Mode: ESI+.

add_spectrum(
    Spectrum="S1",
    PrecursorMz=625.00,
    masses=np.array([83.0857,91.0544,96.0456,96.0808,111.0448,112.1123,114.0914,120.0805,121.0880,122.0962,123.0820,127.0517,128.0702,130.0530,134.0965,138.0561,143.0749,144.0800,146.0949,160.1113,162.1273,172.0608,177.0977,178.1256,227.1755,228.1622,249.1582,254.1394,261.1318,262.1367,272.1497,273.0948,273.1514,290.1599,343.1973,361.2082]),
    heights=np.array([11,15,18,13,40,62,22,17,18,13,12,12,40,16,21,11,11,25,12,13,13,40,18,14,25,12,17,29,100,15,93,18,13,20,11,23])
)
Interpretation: Reads as inorganic or metal-containing ion. A better scan would help confirm this. (p = 0.78). tR 2.7 min.

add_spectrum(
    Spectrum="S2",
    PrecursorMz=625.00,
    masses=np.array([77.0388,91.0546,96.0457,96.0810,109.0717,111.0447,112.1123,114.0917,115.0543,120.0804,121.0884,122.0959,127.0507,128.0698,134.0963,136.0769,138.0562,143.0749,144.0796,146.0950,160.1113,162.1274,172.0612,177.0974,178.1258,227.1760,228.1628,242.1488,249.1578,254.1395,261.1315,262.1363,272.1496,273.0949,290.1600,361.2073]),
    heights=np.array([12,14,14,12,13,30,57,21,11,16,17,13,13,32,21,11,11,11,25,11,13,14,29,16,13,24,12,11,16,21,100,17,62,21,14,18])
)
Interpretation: Reads as inorganic or metal-containing ion. A better scan would help confirm this. (p = 0.78). tR 2.7 min.

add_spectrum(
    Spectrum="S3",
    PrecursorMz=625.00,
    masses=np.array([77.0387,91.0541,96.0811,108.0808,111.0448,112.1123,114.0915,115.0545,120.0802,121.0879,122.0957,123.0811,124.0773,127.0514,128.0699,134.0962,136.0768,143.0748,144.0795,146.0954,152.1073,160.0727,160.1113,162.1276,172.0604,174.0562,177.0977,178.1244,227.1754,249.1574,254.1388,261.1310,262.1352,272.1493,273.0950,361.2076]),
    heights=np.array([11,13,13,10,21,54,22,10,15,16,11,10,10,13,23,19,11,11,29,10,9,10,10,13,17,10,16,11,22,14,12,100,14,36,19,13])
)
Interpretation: Reads as inorganic or metal-containing ion. A better scan would help confirm this. (p = 0.78). tR 2.7 min.

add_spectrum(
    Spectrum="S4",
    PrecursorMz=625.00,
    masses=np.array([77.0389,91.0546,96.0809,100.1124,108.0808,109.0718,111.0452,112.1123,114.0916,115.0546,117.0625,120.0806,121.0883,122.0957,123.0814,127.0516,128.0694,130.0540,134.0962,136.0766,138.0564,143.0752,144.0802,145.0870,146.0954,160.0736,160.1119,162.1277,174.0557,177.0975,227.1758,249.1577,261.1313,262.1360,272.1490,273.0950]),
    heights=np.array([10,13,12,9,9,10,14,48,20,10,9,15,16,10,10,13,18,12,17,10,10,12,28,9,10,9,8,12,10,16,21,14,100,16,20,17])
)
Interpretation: Reads as inorganic or metal-containing ion. A better scan would help confirm this. (p = 0.78). tR 2.7 min.

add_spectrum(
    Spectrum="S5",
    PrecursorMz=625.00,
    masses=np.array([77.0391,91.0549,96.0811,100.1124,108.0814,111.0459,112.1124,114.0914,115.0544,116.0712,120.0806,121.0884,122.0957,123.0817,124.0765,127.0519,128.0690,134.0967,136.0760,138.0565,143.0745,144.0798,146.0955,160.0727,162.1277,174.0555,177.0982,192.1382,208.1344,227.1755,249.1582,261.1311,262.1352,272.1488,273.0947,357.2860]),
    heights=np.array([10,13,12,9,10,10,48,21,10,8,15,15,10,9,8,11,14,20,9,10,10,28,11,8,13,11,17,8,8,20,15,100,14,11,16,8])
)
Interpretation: Reads as inorganic or metal-containing ion. A better scan would help confirm this. (p = 0.78). tR 2.7 min.

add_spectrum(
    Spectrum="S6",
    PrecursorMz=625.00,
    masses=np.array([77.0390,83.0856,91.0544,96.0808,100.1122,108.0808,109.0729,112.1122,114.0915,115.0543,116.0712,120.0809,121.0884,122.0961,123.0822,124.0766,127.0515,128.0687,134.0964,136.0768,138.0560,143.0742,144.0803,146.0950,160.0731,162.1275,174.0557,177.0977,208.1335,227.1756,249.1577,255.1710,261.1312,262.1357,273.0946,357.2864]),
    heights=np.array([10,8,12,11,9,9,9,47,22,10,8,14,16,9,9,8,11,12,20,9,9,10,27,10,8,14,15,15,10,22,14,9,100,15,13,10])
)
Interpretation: Reads as inorganic or metal-containing ion. A better scan would help confirm this. (p = 0.78). tR 2.8 min.

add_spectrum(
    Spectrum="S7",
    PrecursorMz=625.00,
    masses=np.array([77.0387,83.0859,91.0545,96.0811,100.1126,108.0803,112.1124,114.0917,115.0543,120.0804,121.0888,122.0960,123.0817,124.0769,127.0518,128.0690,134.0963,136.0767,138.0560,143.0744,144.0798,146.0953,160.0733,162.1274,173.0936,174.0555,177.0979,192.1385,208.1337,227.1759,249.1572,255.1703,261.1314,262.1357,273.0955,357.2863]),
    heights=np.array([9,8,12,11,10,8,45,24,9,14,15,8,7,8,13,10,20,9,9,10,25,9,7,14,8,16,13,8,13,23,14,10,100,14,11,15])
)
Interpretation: Reads as inorganic or metal-containing ion. A better scan would help confirm this. (p = 0.78). tR 2.8 min.

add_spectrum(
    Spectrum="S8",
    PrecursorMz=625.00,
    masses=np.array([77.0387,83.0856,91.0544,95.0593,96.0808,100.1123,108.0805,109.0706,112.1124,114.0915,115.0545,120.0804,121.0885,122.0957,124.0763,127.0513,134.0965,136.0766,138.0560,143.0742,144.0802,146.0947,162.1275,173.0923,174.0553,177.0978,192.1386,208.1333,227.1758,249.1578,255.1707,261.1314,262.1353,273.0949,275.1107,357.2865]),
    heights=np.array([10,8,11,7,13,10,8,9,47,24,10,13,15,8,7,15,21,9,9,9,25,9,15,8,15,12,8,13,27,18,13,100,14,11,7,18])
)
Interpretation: Reads as inorganic or metal-containing ion. A better scan would help confirm this. (p = 0.78). tR 2.8 min.

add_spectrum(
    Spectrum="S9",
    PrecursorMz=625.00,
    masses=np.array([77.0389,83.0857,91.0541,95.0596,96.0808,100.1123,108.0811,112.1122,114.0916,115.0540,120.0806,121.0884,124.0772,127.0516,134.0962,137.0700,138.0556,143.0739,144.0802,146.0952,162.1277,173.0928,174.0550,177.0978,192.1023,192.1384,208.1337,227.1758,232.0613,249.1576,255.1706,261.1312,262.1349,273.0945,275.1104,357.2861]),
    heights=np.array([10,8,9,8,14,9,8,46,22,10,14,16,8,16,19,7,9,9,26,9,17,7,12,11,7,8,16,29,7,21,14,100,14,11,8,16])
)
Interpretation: Reads as inorganic or metal-containing ion. A better scan would help confirm this. (p = 0.78). tR 2.8 min.

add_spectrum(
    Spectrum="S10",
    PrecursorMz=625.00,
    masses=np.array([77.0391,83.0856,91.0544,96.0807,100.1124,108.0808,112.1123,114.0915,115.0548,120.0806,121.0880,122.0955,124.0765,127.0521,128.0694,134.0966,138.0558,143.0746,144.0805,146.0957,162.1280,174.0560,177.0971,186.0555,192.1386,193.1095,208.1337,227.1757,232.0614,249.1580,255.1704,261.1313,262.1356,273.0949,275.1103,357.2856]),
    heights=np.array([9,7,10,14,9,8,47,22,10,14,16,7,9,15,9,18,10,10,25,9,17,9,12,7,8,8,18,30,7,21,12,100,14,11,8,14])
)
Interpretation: Reads as inorganic or metal-containing ion. A better scan would help confirm this. (p = 0.78). tR 2.8 min.

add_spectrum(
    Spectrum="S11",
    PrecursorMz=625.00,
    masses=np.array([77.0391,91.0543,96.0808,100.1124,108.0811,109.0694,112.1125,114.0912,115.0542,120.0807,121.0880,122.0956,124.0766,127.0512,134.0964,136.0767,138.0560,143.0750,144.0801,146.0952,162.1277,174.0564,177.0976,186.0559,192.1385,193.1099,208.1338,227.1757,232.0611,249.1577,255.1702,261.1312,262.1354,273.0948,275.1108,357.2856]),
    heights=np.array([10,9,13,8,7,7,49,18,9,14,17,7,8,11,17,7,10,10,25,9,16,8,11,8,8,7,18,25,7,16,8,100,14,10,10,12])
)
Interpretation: Reads as inorganic or metal-containing ion. A better scan would help confirm this. (p = 0.78). tR 2.8 min.

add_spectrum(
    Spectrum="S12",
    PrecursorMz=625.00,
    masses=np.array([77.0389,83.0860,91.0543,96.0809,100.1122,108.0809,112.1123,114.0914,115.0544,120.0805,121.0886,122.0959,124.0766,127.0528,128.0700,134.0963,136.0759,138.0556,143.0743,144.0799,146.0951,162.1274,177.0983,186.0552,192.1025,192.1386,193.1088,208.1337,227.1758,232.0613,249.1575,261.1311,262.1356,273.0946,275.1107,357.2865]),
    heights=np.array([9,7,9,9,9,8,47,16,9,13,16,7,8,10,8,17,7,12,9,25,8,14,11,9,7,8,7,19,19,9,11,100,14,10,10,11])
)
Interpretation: Reads as inorganic or metal-containing ion. A better scan would help confirm this. (p = 0.78). tR 2.8 min.

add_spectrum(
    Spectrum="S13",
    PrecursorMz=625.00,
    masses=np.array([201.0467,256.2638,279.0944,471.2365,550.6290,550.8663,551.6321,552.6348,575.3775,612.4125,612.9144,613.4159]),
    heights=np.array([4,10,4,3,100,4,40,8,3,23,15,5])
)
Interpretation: Reads as siloxane background ion. A better scan would help confirm this. (p = 0.93). tR 12.4 min.

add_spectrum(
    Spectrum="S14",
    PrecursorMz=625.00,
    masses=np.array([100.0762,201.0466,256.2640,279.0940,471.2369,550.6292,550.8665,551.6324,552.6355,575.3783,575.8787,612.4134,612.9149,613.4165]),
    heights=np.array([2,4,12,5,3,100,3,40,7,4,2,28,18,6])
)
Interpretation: Reads as siloxane background ion. A better scan would help confirm this. (p = 0.93). tR 12.5 min.

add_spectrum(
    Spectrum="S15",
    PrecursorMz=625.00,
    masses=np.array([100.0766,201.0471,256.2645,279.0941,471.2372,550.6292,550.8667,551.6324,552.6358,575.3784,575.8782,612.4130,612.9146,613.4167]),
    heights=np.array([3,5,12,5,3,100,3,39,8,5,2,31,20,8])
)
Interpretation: Reads as siloxane background ion. A better scan would help confirm this. (p = 0.93). tR 12.5 min.

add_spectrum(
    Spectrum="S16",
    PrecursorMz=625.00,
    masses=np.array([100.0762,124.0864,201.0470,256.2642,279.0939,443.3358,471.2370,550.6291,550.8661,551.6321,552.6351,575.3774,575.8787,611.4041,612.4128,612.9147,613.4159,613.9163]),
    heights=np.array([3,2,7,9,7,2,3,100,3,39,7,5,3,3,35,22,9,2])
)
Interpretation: Reads as siloxane background ion. A better scan would help confirm this. (p = 0.93). tR 12.5 min.

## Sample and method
Source given for the study: cover crops
Sample metadata: method: UPLC T3 column, positive mode, Q-TOF DIA; setting: hydroponic; material: root exudate
Data set: CoverCrop RootExudates LCMS/MS DIA
